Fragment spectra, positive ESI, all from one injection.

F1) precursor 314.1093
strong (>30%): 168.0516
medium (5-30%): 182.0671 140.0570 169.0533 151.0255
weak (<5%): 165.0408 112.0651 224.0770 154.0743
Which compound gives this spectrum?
Losses from the precursor: C5H8O4 to 182.0671, C6H10O4 to 168.0516. Tentatively COC1C(O)C(CO)OC1n1c(=O)[nH]c2c(=O)[nH]c(N)nc21 or a related isomer (C11H15N5O6, [M+H]+). Likely class: Purine nucleosides. It comes off at 0.5 min.
Chance of each structure for C11H15N5O6 [M+H]+: CC1(O)C(O)C(CO)OC1n1c(=O)[nH]c2c(=O)[nH]c(N)nc21: 0.11; COC1C(O)C(CO)OC1n1c(=O)[nH]c2c(=O)[nH]c(N)nc21: 0.04; COCC1OC(n2c(=O)[nH]c3c(=O)[nH]c(N)nc32)C(O)C1O: 0.04; other: 0.81

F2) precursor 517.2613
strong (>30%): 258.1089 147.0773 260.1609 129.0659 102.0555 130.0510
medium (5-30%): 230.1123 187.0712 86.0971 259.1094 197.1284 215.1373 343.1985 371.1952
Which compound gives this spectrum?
Low-mass fragments fit 147.0773 C5H11N2O3+, 129.0659 C5H9N2O2+, 102.0555 C4H8NO2+. No formula scored well. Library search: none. It comes off at 0.6 min.

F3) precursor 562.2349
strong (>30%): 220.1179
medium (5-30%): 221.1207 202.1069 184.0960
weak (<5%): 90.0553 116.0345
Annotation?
Best ion formula, uncertain: C21H40NO16+. Likely class: Fatty Acyls. It comes off at 0.7 min.

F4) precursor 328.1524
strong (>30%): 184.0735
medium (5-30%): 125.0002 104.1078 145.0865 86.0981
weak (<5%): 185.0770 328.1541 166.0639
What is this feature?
Likely formula C12H26NO7P ([M+H]+, ion C12H27NO7P+). Likely class: Glycerophospholipids. It comes off at 0.7 min.

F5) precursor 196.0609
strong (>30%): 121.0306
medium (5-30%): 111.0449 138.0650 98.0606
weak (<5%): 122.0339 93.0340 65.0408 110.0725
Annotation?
Best ion formula, uncertain: C9H10NO4+. The call may need more than this one scan. Some main peaks are unassigned, so the spectrum may be mixed. It comes off at 0.9 min.

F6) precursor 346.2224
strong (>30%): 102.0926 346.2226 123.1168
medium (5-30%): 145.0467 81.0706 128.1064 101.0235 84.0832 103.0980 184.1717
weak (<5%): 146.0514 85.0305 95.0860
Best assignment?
Best ion formula, uncertain: C17H32NO6+. The call may need more than this one scan. It comes off at 1.3 min.
Chance of each structure for C17H31NO6 [M+H]+: CC1(C)CC(O)CC(C)(C)N1CCOC(=O)CCC(=O)OCCO (in silico): 0.12; COC(=O)CC(OCCN1C(C)(C)CC(O)CC1(C)C)C(=O)OC: 0.04; other: 0.84

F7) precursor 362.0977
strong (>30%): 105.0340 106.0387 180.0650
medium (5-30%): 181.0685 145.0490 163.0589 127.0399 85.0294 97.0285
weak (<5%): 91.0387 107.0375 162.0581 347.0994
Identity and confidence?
Low-mass fragments fit 127.0399 C6H7O3+, 85.0294 C4H5O2+. No formula scored well. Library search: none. It comes off at 1.6 min.

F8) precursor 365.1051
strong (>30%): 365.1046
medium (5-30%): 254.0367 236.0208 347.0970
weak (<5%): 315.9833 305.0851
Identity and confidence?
Losses from the precursor: C2H4O2 to 305.0851. Best ion formula, uncertain: C21H18ClN2O2+. It comes off at 1.8 min.

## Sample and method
Source given for the study: food metagenome
Acquired on: maXis
Preparation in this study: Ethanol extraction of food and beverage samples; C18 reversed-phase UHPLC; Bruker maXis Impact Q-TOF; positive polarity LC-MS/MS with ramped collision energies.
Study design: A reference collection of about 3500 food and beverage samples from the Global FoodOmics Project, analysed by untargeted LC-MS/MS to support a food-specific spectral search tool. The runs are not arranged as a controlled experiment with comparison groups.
Material: food and beverage
Method: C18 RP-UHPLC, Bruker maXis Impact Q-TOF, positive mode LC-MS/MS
Extract: ethanol
Dataset: Global Foodomics dataset 3500
